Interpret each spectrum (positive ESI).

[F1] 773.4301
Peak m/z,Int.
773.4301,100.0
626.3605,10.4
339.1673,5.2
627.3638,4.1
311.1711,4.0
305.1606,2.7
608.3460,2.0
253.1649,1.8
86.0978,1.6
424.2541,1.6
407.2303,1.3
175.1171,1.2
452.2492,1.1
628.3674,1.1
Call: Likely formula C36H56N10O9 ([M+H]+, ion C36H57N10O9+). Retention 4.4 min.
Peak formulas, by exact mass: 86.0978 = C5H12N+; 773.4301 = C36H57N10O9+ (precursor)

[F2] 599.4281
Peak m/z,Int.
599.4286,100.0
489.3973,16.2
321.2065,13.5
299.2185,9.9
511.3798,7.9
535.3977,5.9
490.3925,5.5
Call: Best ion formula, uncertain: C35H60NaO6+. Retention 11.0 min.
Peak formulas, by exact mass: 535.3977 = C30H56NaO6+ (C5H4 lost); 599.4286 = C35H60NaO6+ (precursor)

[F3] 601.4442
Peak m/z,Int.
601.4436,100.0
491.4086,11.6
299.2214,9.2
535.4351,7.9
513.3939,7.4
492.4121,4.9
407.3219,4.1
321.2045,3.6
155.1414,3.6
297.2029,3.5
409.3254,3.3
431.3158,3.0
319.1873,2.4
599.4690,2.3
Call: Best ion formula, uncertain: C35H62NaO6+. Retention 11.4 min.
Peak formulas, by exact mass: 299.2214 = C15H32NaO4+; 321.2045 = C17H30NaO4+; 491.4086 = C29H56NaO4+; 535.4351 = C31H60NaO5+ (C4H2O lost); 601.4436 = C35H62NaO6+ (precursor)

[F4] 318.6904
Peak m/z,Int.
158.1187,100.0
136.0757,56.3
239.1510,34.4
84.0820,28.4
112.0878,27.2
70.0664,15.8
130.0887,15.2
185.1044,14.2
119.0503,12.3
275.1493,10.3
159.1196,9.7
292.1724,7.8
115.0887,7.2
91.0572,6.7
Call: Low-mass fragments fit 84.0820 C5H10N+, 70.0664 C4H8N+. Commonly read as 84.0820 (lysine or pipecolate immonium), 70.0664 (proline immonium), though other structures fit. Retention 3.8 min.

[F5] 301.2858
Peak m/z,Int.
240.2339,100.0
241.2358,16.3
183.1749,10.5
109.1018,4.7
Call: Likely lauramidopropyl dimethylamine oxide, CCCCCCCCCCCC(=O)NCCC[N+](C)(C)[O-] or a close isomer (C17H36N2O2, [M+H]+). Class: Fatty Acyls. Retention 5.8 min.
Candidates for C17H36N2O2 [M+H]+, with the chance of each: 76% lauramidopropyl dimethylamine oxide, CCCCCCCCCCCC(=O)NCCC[N+](C)(C)[O-]; 24% not listed
Peak formulas, by exact mass: 109.1018 = C8H13+; 183.1749 = C12H23O+; 240.2339 = C15H30NO+ (C2H7NO lost)

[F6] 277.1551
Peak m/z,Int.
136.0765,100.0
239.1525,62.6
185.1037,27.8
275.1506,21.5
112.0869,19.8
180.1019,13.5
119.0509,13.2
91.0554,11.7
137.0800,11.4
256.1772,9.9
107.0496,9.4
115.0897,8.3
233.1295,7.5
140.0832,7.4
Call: Likely formula C15H20N2O3 ([M+H]+, ion C15H21N2O3+). Retention 3.2 min.

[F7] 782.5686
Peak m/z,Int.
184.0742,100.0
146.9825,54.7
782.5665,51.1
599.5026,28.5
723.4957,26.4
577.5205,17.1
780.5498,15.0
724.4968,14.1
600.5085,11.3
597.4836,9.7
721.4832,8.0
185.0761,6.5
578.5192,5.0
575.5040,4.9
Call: Best ion formula, uncertain: C42H82NNaO8P+. Retention 9.0 min.
Peak formulas, by exact mass: 146.9825 = C2H5NaO4P+; 723.4957 = C39H73NaO8P+ (C3H9N lost); 724.4968 = C38H72NNaO8P+ (C4H10 lost); 782.5665 = C42H82NNaO8P+ (precursor)

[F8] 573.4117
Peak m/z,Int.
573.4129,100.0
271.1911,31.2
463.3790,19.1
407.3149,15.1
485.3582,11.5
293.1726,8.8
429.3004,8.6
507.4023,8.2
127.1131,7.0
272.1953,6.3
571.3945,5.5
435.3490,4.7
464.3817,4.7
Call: Best ion formula, uncertain: C33H58NaO6+. Retention 10.9 min.
Peak formulas, by exact mass: 127.1131 = C8H15O+; 293.1726 = C15H26NaO4+; 407.3149 = C23H44NaO4+; 429.3004 = C25H42NaO4+; 507.4023 = C29H56NaO5+ (C4H2O lost); 573.4129 = C33H58NaO6+ (precursor)

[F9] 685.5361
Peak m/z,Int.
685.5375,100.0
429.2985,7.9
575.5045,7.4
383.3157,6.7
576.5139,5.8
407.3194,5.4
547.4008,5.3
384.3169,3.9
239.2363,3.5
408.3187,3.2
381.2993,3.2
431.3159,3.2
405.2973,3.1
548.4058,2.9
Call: Best ion formula, uncertain: C41H74NaO6+. Retention 10.9 min.
Peak formulas, by exact mass: 381.2993 = C21H42NaO4+; 407.3194 = C25H43O4+; 429.2985 = C25H42NaO4+; 685.5375 = C41H74NaO6+ (precursor)

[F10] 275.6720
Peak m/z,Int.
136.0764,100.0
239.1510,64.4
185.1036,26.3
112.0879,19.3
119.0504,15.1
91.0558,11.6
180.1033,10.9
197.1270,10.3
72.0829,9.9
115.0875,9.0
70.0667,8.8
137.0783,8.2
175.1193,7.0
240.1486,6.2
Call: No confident match or formula. Retention 3.2 min.

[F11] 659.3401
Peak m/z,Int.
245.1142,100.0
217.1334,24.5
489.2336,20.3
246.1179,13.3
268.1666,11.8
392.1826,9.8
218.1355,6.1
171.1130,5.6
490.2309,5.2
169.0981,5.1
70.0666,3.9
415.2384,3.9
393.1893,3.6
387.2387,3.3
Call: Likely CC(NC(=O)C(N)C(C)C)C(=O)N1CCCC1C(=O)NC(Cc1ccccc1)C(=O)N1CCCC1C(=O)NC(CCC(=O)O)C(=O)O or a close isomer (C32H46N6O9, [M+H]+). Retention 3.7 min.
Candidates for C32H46N6O9 [M+H]+, with the chance of each: 79% CC(NC(=O)C(N)C(C)C)C(=O)N1CCCC1C(=O)NC(Cc1ccccc1)C(=O)N1CCCC1C(=O)NC(CCC(=O)O)C(=O)O; 21% not listed
Peak formulas, by exact mass: 169.0981 = C8H13N2O2+; 171.1130 = C8H15N2O2+; 245.1142 = C10H17N2O5+; 268.1666 = C13H22N3O3+; 490.2309 = C23H32N5O7+

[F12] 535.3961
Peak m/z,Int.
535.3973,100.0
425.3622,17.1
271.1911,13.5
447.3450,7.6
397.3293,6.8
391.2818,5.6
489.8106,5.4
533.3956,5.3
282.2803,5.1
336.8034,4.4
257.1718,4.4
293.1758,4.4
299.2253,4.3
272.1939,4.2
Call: Best ion formula, uncertain: C30H56NaO6+. Retention 11.0 min.
Peak formulas, by exact mass: 299.2253 = C17H31O4+; 391.2818 = C22H40NaO4+; 397.3293 = C22H46NaO4+; 425.3622 = C24H50NaO4+; 447.3450 = C26H48NaO4+ (C4H8O2 lost)

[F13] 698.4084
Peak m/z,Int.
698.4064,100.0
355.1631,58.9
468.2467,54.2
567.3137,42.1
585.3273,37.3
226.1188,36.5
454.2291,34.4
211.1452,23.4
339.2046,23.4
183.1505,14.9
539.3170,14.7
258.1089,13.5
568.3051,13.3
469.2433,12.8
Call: No annotation. Retention 3.9 min.

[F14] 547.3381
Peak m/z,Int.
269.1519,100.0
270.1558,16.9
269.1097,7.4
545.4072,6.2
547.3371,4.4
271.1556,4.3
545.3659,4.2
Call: Candidate ion formulas, none certain: C30H47N2O7+ (81% of fragment height). Retention 10.1 min.

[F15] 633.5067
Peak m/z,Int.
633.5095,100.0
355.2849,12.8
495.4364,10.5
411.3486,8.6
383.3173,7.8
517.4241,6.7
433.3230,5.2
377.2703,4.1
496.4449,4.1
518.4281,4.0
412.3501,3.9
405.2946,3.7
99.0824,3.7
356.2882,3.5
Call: Likely formula C37H70O6 ([M+Na]+, ion C37H70NaO6+). This scan alone may not settle the call. Retention 10.1 min.
Peak formulas, by exact mass: 377.2703 = C21H38NaO4+; 517.4241 = C31H58NaO4+; 633.5095 = C37H70NaO6+ (precursor)

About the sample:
Source given for the study: food metagenome
Instrument: maXis
Preparation in this study: Ethanol extraction; C18 reversed-phase UHPLC; Bruker maXis Impact QTOF, positive polarity, LC-MS and LC-MS/MS.
Method: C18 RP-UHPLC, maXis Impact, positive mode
Material: food
Setting: New York food
Extract: ethanol
Study: UrbanizationGradient Foods
